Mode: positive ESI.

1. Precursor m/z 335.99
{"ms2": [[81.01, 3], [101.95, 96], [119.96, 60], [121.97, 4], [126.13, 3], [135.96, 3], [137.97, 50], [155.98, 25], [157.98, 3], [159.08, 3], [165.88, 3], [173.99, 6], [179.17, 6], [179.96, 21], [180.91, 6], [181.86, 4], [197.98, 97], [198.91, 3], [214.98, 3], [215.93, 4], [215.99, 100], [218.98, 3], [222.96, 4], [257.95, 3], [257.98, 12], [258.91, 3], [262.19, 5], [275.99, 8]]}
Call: Reads as inorganic or metal-containing ion. Confidence 0.80. Retention 191 s.

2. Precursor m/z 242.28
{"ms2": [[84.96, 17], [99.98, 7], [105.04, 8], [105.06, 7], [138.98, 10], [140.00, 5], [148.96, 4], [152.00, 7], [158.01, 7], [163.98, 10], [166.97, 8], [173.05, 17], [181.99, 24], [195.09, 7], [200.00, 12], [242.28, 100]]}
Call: Tentative composition C16H36N+. This scan alone may not settle the call. Retention 230 s.

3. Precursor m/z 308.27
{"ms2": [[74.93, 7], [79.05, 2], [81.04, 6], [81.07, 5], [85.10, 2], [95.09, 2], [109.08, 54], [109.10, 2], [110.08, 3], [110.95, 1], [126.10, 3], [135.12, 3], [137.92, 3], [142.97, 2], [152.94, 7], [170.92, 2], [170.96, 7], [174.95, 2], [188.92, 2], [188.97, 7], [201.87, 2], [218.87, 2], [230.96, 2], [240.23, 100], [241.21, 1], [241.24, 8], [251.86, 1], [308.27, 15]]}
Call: C18H34N3O+; most likely C18H33N3O as [M+H]+. No structure assigned. Likely class: Fatty Acyls. Confidence 0.77. Retention 240 s.
Candidates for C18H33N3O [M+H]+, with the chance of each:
0.16 CCCCCCCCCCCC(=O)NCCCn1cccn1 (in silico)
0.84 other

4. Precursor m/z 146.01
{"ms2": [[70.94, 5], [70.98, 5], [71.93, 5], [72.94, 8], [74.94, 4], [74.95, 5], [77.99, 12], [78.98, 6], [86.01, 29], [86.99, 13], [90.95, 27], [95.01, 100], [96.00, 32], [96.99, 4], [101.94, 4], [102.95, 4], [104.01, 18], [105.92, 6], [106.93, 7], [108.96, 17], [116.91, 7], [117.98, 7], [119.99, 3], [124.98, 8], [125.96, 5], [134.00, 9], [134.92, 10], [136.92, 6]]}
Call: Reads as inorganic or metal-containing ion. This scan alone may not settle the call. Confidence 0.76. Retention 197 s.

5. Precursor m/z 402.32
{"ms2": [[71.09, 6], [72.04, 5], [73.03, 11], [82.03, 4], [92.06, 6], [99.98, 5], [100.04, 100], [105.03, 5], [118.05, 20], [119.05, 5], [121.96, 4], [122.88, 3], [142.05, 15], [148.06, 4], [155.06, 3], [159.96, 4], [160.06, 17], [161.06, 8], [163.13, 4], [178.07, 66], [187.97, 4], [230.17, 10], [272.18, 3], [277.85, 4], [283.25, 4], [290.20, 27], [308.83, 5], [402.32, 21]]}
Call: Tentatively CCCCC(CC)COC(=O)CCN(O)CCC(=O)OCC(CC)CCCC (C22H43NO5, [M+H]+). Confidence 0.65. Retention 283 s.
Candidates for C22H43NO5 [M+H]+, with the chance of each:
0.65 CCCCC(CC)COC(=O)CCN(O)CCC(=O)OCC(CC)CCCC
0.35 other

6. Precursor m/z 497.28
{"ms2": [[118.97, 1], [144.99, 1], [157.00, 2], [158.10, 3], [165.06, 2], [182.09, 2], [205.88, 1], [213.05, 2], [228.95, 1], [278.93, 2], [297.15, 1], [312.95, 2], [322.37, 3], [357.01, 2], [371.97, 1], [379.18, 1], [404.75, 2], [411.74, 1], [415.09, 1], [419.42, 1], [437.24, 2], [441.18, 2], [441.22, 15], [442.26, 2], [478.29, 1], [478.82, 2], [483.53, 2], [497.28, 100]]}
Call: Tentative composition C28H43NaO4P+. This ion alone may not settle the call. Retention 289 s.

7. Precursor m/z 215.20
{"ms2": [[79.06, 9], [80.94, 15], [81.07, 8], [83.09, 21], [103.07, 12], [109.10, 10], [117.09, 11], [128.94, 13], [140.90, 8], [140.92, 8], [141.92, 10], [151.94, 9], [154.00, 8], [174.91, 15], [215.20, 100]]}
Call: Tentative composition C13H27O2+. Retention 280 s.

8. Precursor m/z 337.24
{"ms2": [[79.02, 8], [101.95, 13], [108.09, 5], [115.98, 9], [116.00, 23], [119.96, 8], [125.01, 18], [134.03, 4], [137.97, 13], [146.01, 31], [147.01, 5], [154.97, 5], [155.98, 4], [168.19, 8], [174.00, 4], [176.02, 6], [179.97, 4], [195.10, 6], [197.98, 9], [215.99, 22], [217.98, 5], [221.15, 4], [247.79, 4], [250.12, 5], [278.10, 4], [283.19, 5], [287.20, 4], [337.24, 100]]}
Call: Tentative composition C20H33O4+. This scan alone may not settle the call. Retention 223 s.

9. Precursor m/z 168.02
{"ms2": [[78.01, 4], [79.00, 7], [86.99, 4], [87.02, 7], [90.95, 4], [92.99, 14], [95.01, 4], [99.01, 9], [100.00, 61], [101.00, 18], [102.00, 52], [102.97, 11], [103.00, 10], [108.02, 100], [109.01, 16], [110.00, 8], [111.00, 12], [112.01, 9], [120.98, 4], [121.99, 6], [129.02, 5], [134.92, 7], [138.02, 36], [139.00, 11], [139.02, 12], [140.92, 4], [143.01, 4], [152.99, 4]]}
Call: Likely magnesium adduct ion: MgC5H8N2OS+. Confidence 0.67. Retention 195 s.

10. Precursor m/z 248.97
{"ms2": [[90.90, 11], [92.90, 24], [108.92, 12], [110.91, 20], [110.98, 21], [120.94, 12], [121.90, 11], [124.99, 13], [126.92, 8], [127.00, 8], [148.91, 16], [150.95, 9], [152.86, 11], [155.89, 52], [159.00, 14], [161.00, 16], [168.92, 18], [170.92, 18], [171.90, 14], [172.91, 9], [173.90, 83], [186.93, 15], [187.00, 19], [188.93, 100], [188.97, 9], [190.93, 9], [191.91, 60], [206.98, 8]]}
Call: Reads as inorganic or metal-containing ion. This scan alone may not settle the call. Confidence 0.67. Retention 192 s.

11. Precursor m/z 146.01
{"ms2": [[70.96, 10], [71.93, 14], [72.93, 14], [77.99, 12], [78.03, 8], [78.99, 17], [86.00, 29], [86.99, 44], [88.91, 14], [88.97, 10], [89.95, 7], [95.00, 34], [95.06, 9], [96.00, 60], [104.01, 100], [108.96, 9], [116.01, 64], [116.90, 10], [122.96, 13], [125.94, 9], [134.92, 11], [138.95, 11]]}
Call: Reads as inorganic or metal-containing ion. This scan alone may not settle the call. Confidence 0.73. Retention 227 s.

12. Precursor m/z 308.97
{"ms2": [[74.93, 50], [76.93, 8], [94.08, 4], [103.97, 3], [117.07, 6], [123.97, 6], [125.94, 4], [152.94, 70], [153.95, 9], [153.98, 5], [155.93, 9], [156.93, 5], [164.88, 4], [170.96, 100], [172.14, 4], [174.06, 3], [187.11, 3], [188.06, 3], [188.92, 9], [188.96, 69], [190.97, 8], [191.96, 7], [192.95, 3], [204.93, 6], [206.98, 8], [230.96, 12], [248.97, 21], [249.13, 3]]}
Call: Reads as inorganic or metal-containing ion. Confidence 0.80. Retention 192 s.

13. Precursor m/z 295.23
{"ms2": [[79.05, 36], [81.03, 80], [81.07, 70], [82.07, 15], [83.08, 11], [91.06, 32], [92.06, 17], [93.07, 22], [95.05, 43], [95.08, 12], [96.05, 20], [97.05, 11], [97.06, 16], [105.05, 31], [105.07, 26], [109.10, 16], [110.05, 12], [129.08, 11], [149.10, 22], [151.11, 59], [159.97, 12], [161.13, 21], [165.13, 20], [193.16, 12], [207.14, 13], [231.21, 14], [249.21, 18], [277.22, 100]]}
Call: A weak lead: FA 18:3;O, C18H30O3, [M+H]+. Confidence 0.51. Retention 243 s.

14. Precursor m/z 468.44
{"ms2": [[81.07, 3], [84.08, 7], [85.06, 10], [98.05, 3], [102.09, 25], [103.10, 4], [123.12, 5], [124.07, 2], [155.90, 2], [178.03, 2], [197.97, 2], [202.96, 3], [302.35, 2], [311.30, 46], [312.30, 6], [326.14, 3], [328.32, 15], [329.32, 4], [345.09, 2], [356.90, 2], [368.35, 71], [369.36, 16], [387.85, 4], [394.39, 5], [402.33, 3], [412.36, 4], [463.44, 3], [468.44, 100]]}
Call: [M+H]+ of C29H57NO3; a weak lead is CCCCCCCCCCCCCCCCCC(=O)OCCN1C(C)(C)CC(O)CC1(C)C or something close to it. Likely class: Fatty Acyls. Confidence 0.59. Retention 261 s.
Candidates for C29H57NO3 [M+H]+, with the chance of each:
0.59 CCCCCCCCCCCCCCCCCC(=O)OCCN1C(C)(C)CC(O)CC1(C)C
0.41 other

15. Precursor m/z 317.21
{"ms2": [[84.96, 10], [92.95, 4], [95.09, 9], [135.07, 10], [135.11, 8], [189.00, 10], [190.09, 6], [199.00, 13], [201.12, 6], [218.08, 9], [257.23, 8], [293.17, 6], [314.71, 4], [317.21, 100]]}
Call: Composition C18H30NaO3+; not identified further. This ion alone may not settle the call. Retention 245 s.

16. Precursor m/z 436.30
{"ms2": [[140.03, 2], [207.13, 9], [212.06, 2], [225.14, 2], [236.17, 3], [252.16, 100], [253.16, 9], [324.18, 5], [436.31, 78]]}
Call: Tentative composition C23H43NNaO5+. Confidence 0.66. Retention 292 s.

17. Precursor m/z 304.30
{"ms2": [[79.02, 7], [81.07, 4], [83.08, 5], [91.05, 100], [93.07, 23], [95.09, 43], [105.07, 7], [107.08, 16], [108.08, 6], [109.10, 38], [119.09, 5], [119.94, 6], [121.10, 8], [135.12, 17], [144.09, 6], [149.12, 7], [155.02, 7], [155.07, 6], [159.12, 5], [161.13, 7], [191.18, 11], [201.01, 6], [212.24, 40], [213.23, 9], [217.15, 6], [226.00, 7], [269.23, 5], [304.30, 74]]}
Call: Tentative composition C21H38N+. Confidence 0.86. Retention 224 s.

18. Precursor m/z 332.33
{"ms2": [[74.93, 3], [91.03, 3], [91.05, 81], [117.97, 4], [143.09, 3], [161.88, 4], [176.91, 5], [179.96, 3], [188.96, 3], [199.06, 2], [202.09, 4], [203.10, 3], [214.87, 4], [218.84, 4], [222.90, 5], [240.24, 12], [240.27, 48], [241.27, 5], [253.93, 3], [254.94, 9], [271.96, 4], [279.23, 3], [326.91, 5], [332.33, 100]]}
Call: [M]+ of C23H42N; probably Benzyl-dimethyl-tetradecylammonium, CCCCCCCCCCCCCC[N+](C)(C)Cc1ccccc1 or a near isomer. This scan alone may not settle the call. Confidence 0.73. Retention 240 s.
Candidates, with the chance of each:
0.42 Benzyl-dimethyl-tetradecylammonium, CCCCCCCCCCCCCC[N+](C)(C)Cc1ccccc1 as [M]+
0.06 Piptamine(antibiotic), CCCCCCCCCCCCCCCN(C)Cc1ccccc1 as [M+H]+
0.05 N-benzylhexadecan-1-amine, CCCCCCCCCCCCCCCCNCc1ccccc1 as [M+H]+
0.47 other

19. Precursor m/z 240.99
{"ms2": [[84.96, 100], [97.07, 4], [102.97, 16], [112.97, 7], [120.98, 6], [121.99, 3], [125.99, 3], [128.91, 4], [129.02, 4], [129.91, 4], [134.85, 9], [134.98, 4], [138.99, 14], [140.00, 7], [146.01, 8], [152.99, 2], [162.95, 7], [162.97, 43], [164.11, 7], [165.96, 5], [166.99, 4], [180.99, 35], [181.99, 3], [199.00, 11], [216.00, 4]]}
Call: Reads as inorganic or metal-containing ion. Confidence 0.80. Retention 221 s.

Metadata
MS platform: Maxis II HD Bruker q-TOF
Run details: run type: standard
Data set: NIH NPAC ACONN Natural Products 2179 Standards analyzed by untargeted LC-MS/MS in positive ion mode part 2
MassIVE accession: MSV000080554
